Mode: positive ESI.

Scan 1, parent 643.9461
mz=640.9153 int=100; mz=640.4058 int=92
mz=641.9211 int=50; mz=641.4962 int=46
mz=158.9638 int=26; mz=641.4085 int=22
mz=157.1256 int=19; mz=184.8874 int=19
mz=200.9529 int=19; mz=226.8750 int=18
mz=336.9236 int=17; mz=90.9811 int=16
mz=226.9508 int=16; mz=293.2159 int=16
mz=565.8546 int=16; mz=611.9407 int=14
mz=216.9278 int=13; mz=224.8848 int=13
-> Likely inorganic or metal-containing ion. (p = 0.65). RT = 517 s

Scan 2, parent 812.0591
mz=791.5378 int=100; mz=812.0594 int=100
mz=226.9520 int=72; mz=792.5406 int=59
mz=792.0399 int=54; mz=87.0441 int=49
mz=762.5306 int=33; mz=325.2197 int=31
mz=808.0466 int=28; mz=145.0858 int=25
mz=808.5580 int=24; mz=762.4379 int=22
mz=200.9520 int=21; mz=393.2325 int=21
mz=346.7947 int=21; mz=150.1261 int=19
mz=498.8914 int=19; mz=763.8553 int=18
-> Low-mass fragments fit 145.0858 C7H13O3+, 87.0441 C4H7O2+. RT = 539 s

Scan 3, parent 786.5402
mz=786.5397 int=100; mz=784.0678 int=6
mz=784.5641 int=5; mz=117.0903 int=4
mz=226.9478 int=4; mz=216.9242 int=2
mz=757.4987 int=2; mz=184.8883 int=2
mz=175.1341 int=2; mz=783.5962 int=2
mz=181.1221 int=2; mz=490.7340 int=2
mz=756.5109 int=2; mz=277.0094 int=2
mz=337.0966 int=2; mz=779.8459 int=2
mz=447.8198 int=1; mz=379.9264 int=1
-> Tentative composition C46H77NO7P+. A better scan would help confirm this. RT = 509 s

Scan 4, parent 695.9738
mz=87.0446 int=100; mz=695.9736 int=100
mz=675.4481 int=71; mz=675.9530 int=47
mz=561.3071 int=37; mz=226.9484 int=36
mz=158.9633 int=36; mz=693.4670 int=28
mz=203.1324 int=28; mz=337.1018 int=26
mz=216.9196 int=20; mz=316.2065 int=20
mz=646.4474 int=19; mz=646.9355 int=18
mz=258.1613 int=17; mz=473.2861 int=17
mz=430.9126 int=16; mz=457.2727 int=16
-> Low-mass fragments fit 87.0446 C4H7O2+. RT = 506 s

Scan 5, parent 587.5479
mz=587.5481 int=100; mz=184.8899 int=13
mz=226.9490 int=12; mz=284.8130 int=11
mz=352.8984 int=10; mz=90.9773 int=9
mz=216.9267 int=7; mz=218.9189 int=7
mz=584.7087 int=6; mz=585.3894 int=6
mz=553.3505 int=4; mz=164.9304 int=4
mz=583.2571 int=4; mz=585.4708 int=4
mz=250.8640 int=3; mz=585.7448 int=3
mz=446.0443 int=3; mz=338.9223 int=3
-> Tentative composition C36H72N2NaO2+. This ion alone may not settle the call. RT = 534 s

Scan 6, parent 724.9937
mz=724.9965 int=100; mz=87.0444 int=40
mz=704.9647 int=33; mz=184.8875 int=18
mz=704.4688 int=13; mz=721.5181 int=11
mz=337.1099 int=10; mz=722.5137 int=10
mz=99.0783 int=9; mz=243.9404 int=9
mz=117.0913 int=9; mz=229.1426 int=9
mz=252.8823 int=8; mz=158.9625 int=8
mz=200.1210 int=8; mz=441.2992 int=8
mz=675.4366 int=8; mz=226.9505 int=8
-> Low-mass fragments fit 117.0913 C6H13O2+, 87.0444 C4H7O2+. RT = 516 s

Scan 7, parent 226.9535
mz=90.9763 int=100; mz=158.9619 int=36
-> Likely inorganic or metal-containing ion. (p = 0.65). RT = 529 s

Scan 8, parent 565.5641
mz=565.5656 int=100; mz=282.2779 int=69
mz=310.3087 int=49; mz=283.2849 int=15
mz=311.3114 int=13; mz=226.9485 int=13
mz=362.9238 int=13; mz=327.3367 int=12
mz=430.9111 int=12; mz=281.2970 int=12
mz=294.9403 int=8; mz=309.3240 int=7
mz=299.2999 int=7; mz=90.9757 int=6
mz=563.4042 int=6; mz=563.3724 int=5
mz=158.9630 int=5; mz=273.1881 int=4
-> Likely N-[2-(hexadecanoylamino)ethyl]octadecanamide, CCCCCCCCCCCCCCCCCC(=O)NCCNC(=O)CCCCCCCCCCCCCCC or a close isomer (C36H72N2O2, [M+H]+). A better scan would help confirm this. (p = 0.71). RT = 538 s.
Possible structures for C36H72N2O2 [M+H]+ (probability): N-[2-(hexadecanoylamino)ethyl]octadecanamide, CCCCCCCCCCCCCCCCCC(=O)NCCNC(=O)CCCCCCCCCCCCCCC (0.71); something else (0.29)
Peaks: 282.2779: C18H36NO+; 310.3087: C20H40NO+; 327.3367: C20H43N2O+; 565.5656: C36H73N2O2+ (precursor)

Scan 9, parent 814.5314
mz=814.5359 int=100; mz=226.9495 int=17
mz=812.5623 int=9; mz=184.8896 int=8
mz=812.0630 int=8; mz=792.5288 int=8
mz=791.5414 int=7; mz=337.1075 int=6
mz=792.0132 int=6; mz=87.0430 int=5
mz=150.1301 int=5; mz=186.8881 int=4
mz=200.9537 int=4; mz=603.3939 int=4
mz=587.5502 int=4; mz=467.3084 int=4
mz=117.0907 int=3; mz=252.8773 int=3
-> Low-mass fragments fit 87.0430 C4H7O2+. RT = 538 s

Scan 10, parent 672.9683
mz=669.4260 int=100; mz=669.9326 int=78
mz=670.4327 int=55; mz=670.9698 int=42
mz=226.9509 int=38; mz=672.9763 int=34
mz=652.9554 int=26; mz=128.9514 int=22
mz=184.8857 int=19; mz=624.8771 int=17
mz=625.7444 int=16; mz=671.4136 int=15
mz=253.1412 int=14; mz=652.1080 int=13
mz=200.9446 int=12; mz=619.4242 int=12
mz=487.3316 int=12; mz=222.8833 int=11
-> Likely inorganic or metal-containing ion. (p = 0.65). RT = 529 s

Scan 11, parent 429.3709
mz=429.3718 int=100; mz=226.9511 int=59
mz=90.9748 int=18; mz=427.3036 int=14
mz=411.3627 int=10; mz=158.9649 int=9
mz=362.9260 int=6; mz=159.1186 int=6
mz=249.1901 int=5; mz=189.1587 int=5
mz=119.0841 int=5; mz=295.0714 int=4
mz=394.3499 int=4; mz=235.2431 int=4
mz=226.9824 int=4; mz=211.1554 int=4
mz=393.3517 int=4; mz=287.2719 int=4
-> The ion is C29H49O2+. A better scan would help confirm this. RT = 510 s

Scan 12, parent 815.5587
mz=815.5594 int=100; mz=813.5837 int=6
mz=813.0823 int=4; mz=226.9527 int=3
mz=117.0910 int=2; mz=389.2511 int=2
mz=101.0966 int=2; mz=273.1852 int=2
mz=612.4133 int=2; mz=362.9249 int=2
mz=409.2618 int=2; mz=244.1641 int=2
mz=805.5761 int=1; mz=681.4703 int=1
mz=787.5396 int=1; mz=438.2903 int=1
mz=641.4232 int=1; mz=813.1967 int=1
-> Low-mass fragments fit 117.0910 C6H13O2+, 101.0966 C6H13O+. RT = 521 s

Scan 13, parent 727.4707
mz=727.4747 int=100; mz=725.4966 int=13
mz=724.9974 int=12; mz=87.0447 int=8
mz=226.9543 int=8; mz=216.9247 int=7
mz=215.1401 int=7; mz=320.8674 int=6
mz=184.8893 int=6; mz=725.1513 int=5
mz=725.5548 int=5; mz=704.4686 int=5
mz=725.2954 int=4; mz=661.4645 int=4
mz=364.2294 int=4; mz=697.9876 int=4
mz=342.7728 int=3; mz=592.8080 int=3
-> Low-mass fragments fit 87.0447 C4H7O2+. RT = 512 s

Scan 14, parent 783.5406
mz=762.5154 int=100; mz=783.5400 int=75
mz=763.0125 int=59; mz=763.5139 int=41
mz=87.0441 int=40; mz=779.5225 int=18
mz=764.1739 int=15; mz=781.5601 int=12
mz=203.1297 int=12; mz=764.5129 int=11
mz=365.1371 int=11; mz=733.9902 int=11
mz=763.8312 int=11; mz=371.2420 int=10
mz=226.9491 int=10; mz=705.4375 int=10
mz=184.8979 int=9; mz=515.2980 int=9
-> Low-mass fragments fit 87.0441 C4H7O2+. RT = 533 s

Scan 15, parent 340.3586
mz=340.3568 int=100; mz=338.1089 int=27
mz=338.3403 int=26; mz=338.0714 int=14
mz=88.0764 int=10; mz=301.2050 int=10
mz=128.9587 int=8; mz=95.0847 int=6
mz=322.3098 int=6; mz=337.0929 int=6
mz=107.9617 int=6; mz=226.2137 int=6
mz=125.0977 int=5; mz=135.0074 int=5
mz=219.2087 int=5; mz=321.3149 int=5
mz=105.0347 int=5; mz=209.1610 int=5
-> Tentative composition C22H46NO+. A better scan would help confirm this. RT = 514 s

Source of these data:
Sample origin: Homo sapiens
Acquired on: maXis
Run details: material: feces
Study: Danone fermentation study
MassIVE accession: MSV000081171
